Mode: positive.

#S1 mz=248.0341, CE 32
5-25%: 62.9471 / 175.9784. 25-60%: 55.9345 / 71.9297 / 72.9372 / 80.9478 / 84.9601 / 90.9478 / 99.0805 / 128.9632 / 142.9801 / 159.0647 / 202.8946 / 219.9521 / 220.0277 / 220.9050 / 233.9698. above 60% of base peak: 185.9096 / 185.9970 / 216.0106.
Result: Reads as inorganic or metal-containing ion. It comes off at 12.3 min.

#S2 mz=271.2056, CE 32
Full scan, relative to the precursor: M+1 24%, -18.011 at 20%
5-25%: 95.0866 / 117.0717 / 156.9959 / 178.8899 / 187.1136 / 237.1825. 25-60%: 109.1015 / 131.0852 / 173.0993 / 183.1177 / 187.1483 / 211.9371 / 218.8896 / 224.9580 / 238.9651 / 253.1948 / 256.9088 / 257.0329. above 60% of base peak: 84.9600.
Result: Neutral losses: H2O to 253.1948. Low-mass fragments fit 131.0852 C10H11+, 109.1015 C8H13+. No formula scored well. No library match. It comes off at 12.3 min.

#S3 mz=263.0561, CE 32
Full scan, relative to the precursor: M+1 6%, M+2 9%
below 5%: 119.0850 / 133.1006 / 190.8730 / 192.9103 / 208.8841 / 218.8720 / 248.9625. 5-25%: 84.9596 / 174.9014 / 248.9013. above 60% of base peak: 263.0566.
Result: Reads as inorganic or metal-containing ion. It comes off at 12.3 min.

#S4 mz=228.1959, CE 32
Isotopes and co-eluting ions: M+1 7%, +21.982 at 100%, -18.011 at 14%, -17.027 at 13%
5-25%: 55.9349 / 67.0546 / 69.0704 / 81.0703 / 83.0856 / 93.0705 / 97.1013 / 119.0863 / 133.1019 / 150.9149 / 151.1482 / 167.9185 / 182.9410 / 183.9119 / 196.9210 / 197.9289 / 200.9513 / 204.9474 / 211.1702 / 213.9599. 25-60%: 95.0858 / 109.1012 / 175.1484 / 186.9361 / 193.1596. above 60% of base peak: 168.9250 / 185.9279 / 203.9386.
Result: Neutral losses: H2O + NH3 to 193.1596. Peaks explained: 193.1596 C13H21O+, 175.1484 C13H19+, 109.1012 C8H13+, 95.0858 C7H11+, 83.0856 C6H11+, 81.0703 C6H9+. The ion is C13H26NO2+. Much of the strong signal is not assigned to this ion. It comes off at 12.3 min.

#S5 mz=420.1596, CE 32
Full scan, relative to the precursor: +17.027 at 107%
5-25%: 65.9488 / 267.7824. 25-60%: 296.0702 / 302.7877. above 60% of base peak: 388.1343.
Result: Probably not a sample metabolite as such: iron adduct ion, FeC18H35NO4Cl+. This scan alone may not settle the call. It comes off at 12.3 min.

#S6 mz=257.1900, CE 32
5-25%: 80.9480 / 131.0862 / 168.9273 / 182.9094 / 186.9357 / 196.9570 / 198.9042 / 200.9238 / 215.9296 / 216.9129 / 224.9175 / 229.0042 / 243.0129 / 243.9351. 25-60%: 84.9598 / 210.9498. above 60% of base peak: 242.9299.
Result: The ion is C18H25O+. This scan alone may not settle the call. Much of the strong signal is not assigned to this ion. The spectrum may be mixed. It comes off at 12.3 min.

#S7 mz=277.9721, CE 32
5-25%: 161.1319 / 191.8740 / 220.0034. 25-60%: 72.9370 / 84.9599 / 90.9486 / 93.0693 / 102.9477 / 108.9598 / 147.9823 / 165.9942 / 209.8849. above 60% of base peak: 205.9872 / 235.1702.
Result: Reads as inorganic or metal-containing ion. It comes off at 12.3 min.

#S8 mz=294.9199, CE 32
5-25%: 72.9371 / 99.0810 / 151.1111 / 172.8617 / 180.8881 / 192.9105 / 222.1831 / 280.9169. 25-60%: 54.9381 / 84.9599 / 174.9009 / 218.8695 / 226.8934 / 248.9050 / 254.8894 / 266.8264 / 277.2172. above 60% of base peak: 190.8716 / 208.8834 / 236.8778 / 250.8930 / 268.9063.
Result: Reads as inorganic or metal-containing ion. The spectrum may be mixed. It comes off at 12.3 min.

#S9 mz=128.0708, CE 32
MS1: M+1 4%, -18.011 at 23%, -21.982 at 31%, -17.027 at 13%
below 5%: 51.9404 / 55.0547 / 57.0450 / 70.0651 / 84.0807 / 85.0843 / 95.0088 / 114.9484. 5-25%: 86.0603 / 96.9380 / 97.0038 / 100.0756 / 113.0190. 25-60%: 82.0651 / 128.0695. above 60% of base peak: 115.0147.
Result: Neutral losses: CO to 100.0756, CH2O2 to 82.0651. Main product ions: 100.0756 C5H10NO+, 86.0603 C4H8NO+, 82.0651 C5H8N+. The ion is C6H10NO2+. Much of the strong signal is not assigned to this ion. It comes off at 12.3 min.

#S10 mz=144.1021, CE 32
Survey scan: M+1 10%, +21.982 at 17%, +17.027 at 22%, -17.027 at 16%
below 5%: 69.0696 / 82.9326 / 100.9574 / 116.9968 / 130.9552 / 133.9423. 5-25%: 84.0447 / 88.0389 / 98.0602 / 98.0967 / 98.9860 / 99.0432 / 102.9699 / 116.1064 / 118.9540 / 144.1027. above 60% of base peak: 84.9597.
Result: Neutral losses: CH2O2 to 98.0967, C2H6O to 98.0602. Main product ions: 98.0967 C6H12N+, 98.0602 C5H8NO+, 84.0447 C4H6NO+. The ion is C7H14NO2+. Much of the strong signal is not assigned to this ion. It comes off at 12.3 min.

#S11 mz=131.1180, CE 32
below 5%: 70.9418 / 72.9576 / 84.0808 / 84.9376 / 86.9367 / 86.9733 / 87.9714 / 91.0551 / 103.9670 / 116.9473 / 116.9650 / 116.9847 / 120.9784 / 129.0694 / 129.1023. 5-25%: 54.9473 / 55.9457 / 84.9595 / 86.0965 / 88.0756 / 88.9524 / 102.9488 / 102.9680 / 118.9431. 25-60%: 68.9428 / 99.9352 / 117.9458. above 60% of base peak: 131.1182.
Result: Reads as inorganic or metal-containing ion. The spectrum may be mixed. It comes off at 12.3 min.

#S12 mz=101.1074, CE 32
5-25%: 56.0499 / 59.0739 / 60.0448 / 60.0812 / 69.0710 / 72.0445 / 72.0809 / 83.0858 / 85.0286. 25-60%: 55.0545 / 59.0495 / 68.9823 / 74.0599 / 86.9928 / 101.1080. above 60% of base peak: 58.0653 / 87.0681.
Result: The ion is C5H13N2+. This ion alone may not settle the call. Much of the strong signal is not assigned to this ion. The spectrum may be mixed. It comes off at 12.3 min.

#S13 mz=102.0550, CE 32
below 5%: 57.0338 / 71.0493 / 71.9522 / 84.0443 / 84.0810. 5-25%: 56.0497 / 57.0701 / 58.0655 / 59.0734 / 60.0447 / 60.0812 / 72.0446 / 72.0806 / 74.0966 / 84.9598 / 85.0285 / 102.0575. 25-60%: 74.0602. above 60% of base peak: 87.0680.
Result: Neutral losses: CO to 74.0602. Assigned ions: 85.0285 C4H5O2+, 74.0602 C3H8NO+, 60.0447 C2H6NO+. C4H8NO2+; most likely C4H7NO2 as [M+H]+. No structure assigned. The spectrum may be mixed. It comes off at 12.3 min.

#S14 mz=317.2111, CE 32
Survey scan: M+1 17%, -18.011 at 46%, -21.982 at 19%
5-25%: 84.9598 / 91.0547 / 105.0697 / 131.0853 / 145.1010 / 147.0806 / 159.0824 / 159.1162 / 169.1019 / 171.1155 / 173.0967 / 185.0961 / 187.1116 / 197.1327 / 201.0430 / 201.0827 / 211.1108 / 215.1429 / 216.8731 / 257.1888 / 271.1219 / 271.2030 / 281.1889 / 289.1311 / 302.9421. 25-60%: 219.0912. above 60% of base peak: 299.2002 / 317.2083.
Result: Neutral losses: H2O to 299.2002, 2 H2O to 281.1889. Low-mass fragments fit 169.1019 C13H13+, 145.1010 C11H13+, 131.0853 C10H11+, 105.0697 C8H9+, 91.0547 C7H7+. No formula scored well. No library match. It comes off at 12.3 min.

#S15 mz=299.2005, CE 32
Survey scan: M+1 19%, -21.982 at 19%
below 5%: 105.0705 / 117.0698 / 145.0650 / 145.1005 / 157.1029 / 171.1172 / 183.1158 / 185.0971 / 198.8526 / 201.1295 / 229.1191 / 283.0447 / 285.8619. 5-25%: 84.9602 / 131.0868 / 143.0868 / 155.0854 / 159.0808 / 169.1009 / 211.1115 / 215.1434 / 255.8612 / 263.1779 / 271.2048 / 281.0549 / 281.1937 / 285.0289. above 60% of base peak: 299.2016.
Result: Neutral losses: CO to 271.2048. The ion is C20H27O2+. This scan alone may not settle the call. It comes off at 12.3 min.

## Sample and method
Sample origin: Homo sapiens
MS platform: Thermo Q Exactive HF-X Orbitrap
Sample metadata: clinical group: low semen quality; birth outcome: Live birth; material: seminal plasma; chromatography: Reversed phase; Acquity UPLC HSS T3 C18 (100 x 2.1mm, 1.8um); seminal quality: LSQ
Title: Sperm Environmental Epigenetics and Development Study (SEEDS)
